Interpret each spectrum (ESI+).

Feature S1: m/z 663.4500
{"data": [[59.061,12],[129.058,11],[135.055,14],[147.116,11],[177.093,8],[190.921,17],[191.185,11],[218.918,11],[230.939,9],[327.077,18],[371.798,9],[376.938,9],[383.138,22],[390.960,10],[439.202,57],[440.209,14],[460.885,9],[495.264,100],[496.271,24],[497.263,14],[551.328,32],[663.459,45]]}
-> Ion C42H64O4P+, likely [M+H]+ of C42H63O4P; structure open. Observed at 27.3 min.
Possible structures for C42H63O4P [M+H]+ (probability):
  Tris(2,4-di-tert-butylphenyl)phosphate, CC(C)(C)c1ccc(OP(=O)(Oc2ccc(C(C)(C)C)cc2C(C)(C)C)Oc2ccc(C(C)(C)C)cc2C(C)(C)C)c(C(C)(C)C)c1 0.22
  something else 0.78
Peak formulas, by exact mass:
  147.116 C11H15+
  327.077 C18H16O4P+
  383.138 C22H24O4P+
  439.202 C26H32O4P+
  440.209 C26H33O4P+•
  495.264 C30H40O4P+
  496.271 C30H41O4P+•
  551.328 C34H48O4P+
  663.459 precursor

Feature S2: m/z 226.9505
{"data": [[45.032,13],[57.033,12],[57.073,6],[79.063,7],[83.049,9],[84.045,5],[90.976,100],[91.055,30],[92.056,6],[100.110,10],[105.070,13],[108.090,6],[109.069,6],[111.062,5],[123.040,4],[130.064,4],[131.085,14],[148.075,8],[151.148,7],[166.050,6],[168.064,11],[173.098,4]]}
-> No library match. Formula: undetermined. Observed at 27.3 min.

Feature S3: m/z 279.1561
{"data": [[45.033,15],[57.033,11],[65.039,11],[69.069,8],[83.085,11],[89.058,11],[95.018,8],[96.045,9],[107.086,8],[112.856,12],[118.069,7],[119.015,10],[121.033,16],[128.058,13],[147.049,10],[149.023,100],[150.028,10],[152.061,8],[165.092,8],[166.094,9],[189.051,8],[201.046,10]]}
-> Ion C16H23O4+, likely [M+H]+ of C16H22O4; structure open. Likely class: Benzene and substituted derivatives. Observed at 27.3 min.
Peak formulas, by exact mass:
  45.033 C2H5O+
  57.033 C3H5O+
  65.039 C5H5+
  69.069 C5H9+
  83.085 C6H11+
  107.086 C8H11+
  149.023 C8H5O3+
  165.092 C10H13O2+

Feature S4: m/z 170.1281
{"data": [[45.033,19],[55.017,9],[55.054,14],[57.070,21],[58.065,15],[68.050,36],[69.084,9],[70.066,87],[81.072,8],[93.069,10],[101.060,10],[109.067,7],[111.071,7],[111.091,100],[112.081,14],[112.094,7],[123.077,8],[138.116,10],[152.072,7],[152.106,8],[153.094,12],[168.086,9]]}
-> Ion C8H16N3O+, likely [M+H]+ of C8H15N3O; structure open. Observed at 27.4 min.
Peak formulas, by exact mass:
  45.033 C2H5O+
  55.017 C3H3O+
  55.054 C4H7+
  57.070 C4H9+
  58.065 C3H8N+
  68.050 C4H6N+
  70.066 C4H8N+
  93.069 C7H9+
  111.091 C6H11N2+

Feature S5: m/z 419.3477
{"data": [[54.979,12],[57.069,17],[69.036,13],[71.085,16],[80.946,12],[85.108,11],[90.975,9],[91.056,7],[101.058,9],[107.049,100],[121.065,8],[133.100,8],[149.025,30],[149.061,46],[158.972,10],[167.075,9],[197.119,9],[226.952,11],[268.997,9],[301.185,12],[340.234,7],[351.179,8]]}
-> Tentative composition C27H47O3+. Observed at 27.5 min.

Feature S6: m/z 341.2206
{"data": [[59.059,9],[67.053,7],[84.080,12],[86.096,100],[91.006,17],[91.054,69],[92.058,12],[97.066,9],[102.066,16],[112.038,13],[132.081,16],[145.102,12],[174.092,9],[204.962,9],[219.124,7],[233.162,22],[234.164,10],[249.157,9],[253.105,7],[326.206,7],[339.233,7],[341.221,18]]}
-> Ion C21H29N2O2+, likely [M+H]+ of C21H28N2O2; structure open. Observed at 27.5 min.
Peak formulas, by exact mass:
  59.059 C2H7N2+
  67.053 C5H7+
  84.080 C5H10N+
  86.096 C5H12N+
  91.054 C7H7+
  132.081 C9H10N+
  145.102 C11H13+
  174.092 C11H12NO+
  249.157 C14H21N2O2+
  341.221 precursor

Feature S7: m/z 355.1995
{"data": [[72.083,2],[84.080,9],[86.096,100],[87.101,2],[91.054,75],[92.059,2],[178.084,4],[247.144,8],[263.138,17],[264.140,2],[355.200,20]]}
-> Tentative composition C21H27N2O3+. This scan alone may not settle the call. Observed at 27.5 min.
Peak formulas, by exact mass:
  84.080 C5H10N+
  86.096 C5H12N+
  91.054 C7H7+
  247.144 C14H19N2O2+
  263.138 C14H19N2O3+
  355.200 precursor

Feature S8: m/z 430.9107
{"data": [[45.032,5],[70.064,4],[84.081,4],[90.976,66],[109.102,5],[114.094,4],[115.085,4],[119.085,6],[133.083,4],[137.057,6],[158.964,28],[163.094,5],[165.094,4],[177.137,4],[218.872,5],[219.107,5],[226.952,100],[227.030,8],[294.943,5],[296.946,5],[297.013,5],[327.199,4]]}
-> Reads as inorganic or metal-containing ion. Observed at 27.5 min.

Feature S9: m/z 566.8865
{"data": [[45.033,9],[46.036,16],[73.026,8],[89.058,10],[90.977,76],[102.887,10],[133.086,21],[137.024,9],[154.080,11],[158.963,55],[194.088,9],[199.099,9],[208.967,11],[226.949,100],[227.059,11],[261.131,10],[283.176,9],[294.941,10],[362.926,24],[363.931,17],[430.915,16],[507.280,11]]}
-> Reads as inorganic or metal-containing ion. This scan alone may not settle the call. Observed at 27.6 min.

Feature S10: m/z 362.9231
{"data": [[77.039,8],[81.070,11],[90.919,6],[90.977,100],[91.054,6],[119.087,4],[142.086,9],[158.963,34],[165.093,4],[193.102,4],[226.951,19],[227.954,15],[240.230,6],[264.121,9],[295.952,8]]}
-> Reads as inorganic or metal-containing ion. Observed at 27.6 min.

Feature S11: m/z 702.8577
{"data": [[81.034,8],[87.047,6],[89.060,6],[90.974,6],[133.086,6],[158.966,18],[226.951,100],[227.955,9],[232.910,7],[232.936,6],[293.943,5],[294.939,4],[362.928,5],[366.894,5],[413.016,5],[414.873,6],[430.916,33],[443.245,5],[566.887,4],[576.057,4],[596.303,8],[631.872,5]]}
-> Probably not a sample metabolite as such: salt cluster ion, C7H14O21P2Na9+. This scan alone may not settle the call. Observed at 27.6 min.

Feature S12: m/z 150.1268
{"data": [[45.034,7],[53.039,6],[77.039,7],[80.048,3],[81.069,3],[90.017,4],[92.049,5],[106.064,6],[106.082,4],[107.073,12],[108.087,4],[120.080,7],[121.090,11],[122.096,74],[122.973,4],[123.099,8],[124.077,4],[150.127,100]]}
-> Ion C10H16N+, likely [M]+ of C10H16N; structure open. Likely class: Pyridines and derivatives. Observed at 27.6 min.
Possible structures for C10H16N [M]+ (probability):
  1-ethyl-2,4,6-trimethylpyridin-1-ium, CC[n+]1c(C)cc(C)cc1C 0.06
  1-ethyl-2,3,4-trimethylpyridin-1-ium, CC[n+]1ccc(C)c(C)c1C 0.04
  CC[n+]1cc(C)c(C)c(C)c1 (in silico) 0.04
  CC[n+]1cc(C)cc(C)c1C (in silico) 0.03
  something else 0.83
Peak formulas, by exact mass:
  53.039 C4H5+
  77.039 C6H5+
  81.069 C6H9+
  92.049 C6H6N+
  106.064 C7H8N+
  107.073 C7H9N+•
  120.080 C8H10N+
  122.096 C8H12N+
  150.127 precursor

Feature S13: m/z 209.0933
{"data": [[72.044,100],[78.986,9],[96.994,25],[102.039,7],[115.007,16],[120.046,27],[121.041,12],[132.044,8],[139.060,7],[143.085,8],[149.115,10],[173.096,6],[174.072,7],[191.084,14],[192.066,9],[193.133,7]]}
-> Tentative composition C7H17N2O3S+. The call may need more than this one scan. Observed at 29.7 min.
Peak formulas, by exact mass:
  72.044 C3H6NO+
  78.986 CH3O2S+
  96.994 CH5O3S+
  191.084 C7H15N2O2S+

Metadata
Organism or sample type: Nepenthes x ventrata
Instrument: Bruker Daltonics maXis series
Material: leaf blade
Treatment: untreated (no prey)
Time: 0 h
Method: diluted 1:10 injection, positive mode
Extract: non-polar (MTBE)
Study: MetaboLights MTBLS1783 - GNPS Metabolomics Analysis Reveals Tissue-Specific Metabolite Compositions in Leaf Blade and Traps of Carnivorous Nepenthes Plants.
Tags: GNPS Metabolomics MetaboLights
Repository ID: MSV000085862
